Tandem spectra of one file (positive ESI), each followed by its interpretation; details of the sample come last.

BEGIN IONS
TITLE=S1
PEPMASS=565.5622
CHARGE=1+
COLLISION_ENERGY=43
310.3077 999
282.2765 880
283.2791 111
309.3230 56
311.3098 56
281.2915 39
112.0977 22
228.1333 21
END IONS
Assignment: Likely N-[2-(hexadecanoylamino)ethyl]octadecanamide, CCCCCCCCCCCCCCCCCC(=O)NCCNC(=O)CCCCCCCCCCCCCCC or a close isomer (C36H72N2O2, [M+H]+). Estimated probability 0.72. RT = 19.6 min.
Annotated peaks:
m/z 310.3077 C20H40NO+
m/z 309.3230 C20H41N2+
m/z 282.2765 C18H36NO+
Candidates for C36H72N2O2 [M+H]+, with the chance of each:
N-[2-(hexadecanoylamino)ethyl]octadecanamide, CCCCCCCCCCCCCCCCCC(=O)NCCNC(=O)CCCCCCCCCCCCCCC 0.72
not listed 0.28

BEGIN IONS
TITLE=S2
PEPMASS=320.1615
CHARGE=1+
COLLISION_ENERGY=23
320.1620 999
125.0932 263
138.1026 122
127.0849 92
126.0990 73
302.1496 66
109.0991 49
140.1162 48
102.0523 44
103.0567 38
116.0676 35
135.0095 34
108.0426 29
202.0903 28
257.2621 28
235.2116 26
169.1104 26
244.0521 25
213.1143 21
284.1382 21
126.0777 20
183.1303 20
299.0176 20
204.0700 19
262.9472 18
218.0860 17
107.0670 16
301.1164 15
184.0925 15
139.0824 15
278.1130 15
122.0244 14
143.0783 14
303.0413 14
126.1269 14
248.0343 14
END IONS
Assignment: Low-mass fragments fit 126.1269 C8H16N+. RT = 19.6 min

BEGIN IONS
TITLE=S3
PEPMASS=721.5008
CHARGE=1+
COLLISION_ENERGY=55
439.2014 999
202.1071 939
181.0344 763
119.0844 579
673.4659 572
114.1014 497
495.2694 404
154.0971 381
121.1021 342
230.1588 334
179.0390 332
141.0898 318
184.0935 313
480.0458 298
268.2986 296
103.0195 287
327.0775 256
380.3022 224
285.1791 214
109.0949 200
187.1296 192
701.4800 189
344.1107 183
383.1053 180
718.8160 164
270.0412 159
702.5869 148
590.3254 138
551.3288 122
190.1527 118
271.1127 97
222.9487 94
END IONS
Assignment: Low-mass fragments fit 141.0898 C8H13O2+, 119.0844 C9H11+, 114.1014 C5H12N3+. RT = 19.6 min

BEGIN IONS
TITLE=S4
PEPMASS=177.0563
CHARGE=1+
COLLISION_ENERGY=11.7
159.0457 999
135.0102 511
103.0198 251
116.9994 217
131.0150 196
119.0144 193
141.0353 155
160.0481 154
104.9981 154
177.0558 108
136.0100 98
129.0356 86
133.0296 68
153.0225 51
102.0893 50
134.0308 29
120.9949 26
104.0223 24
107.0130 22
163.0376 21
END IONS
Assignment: Likely aluminium adduct ion: AlC5H12NO4+. Estimated probability 0.73. RT = 19.6 min

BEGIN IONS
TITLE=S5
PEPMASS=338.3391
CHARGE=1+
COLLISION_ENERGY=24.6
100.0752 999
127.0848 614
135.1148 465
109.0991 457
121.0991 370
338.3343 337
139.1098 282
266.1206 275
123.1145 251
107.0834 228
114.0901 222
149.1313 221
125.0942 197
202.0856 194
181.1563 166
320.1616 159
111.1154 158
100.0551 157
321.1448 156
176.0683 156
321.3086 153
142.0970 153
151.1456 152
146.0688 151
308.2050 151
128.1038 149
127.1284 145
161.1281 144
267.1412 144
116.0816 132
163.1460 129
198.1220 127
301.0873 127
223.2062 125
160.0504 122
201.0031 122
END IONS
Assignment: Ion formula probably C22H44NO+. A better scan would help confirm this. Much of the strong signal is not assigned to this ion. RT = 19.7 min

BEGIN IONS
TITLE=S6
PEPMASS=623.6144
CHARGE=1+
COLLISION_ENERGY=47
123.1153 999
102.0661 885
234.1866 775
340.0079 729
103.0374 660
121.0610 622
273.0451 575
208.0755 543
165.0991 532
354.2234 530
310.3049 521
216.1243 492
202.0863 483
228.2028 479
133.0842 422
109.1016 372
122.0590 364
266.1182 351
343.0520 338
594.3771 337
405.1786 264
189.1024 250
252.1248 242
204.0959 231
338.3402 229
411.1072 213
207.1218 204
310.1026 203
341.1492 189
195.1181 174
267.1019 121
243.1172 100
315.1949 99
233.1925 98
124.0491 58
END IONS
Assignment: Low-mass fragments fit 124.0491 C5H6N3O+, 123.1153 C9H15+, 122.0590 C7H8NO+. RT = 19.7 min

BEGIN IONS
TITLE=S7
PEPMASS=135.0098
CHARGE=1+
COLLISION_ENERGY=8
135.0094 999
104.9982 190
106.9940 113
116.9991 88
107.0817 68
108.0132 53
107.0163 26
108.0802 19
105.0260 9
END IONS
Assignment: Precursor loses H2O to 116.9991. RT = 19.6 min

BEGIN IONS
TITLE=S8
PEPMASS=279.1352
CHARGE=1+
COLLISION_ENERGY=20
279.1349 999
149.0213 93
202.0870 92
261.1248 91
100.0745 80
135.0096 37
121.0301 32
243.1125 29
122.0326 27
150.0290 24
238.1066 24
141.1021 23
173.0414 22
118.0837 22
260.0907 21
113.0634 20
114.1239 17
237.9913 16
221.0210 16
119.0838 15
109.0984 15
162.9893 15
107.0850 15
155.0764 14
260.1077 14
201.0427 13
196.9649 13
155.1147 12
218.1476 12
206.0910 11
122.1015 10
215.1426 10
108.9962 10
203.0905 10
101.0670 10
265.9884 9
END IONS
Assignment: Precursor loses H2O to 261.1248. Low-mass fragments fit 107.0850 C8H11+, 100.0745 C5H10NO+. RT = 19.7 min

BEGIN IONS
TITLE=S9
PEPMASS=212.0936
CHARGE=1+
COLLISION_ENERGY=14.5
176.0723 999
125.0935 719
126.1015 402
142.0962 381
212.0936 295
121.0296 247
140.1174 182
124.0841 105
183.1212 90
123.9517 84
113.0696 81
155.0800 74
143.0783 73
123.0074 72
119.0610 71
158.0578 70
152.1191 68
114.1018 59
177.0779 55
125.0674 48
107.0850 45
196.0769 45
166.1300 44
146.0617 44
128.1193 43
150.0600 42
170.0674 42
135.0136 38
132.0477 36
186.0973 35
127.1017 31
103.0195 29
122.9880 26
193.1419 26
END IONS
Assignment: Precursor loses 2 H2O to 176.0723. Low-mass fragments fit 126.1015 C6H12N3+. RT = 19.7 min

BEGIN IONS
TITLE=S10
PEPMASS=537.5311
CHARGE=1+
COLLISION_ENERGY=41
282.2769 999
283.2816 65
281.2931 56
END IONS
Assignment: [M+H]+ of C34H68N2O2; a weak lead is N-[2-(hexadecanoylamino)ethyl]hexadecanamide, CCCCCCCCCCCCCCCC(=O)NCCNC(=O)CCCCCCCCCCCCCCC or something close to it. Likely class: Fatty Acyls. Estimated probability 0.67. RT = 19.6 min.
Annotated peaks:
m/z 282.2769 C18H36NO+
m/z 281.2931 C18H37N2+
Candidates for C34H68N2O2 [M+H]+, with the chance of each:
N-[2-(hexadecanoylamino)ethyl]hexadecanamide, CCCCCCCCCCCCCCCC(=O)NCCNC(=O)CCCCCCCCCCCCCCC 0.67
not listed 0.33

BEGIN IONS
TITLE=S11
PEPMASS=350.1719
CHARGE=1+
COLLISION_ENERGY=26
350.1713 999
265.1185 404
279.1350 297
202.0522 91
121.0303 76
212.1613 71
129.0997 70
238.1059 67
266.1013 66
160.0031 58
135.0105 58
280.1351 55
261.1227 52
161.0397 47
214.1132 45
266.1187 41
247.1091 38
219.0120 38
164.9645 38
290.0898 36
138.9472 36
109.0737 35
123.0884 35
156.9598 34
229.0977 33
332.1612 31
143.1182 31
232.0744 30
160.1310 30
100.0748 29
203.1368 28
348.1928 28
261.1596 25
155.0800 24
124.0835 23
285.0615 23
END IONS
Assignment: Low-mass fragments fit 155.0800 C7H11N2O2+, 100.0748 C5H10NO+. RT = 19.7 min

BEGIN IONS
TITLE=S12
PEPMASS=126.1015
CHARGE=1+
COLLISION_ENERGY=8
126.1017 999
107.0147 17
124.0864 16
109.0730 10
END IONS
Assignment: C6H12N3+; most likely C6H11N3 as [M+H]+. No structure assigned. RT = 19.6 min

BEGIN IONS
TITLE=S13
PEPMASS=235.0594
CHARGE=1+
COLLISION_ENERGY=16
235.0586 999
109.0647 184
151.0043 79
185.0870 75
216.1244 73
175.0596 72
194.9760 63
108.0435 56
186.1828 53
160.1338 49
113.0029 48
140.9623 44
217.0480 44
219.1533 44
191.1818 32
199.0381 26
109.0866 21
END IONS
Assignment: Precursor loses H2O to 217.0480, 2 H2O to 199.0381. RT = 19.6 min

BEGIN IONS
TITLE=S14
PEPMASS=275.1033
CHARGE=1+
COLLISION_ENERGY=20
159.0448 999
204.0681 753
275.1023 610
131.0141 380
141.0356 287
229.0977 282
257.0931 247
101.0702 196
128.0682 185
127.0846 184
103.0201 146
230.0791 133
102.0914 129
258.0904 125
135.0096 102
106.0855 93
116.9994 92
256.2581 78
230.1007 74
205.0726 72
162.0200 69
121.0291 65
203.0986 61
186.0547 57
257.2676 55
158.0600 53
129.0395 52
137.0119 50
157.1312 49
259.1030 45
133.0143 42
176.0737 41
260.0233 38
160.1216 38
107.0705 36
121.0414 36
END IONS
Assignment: Precursor loses H2O to 257.0931, CH2O2 to 229.0977. Low-mass fragments fit 106.0855 C4H12NO2+, 101.0702 C4H9N2O+. RT = 19.7 min

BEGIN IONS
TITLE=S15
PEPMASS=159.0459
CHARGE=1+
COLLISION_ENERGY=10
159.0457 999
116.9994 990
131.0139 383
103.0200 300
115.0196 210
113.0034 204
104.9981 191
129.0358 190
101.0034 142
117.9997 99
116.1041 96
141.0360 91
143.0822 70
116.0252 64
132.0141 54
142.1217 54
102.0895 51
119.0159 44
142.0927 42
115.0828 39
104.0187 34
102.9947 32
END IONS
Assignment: Precursor loses C2H4 to 131.0139, CH2O to 129.0358, C3H6 to 116.9994, C2H6O to 113.0034. RT = 19.6 min

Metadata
Source: Homo sapiens
Acquired on: Agilent 6550 QTOF
Method: HILIC positive mode
Material: follicular fluid
Sample: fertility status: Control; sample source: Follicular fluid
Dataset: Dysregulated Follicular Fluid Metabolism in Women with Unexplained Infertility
